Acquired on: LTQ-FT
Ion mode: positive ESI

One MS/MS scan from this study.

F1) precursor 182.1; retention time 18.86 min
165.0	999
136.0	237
Best ion formula, uncertain: C9H12NO3+.
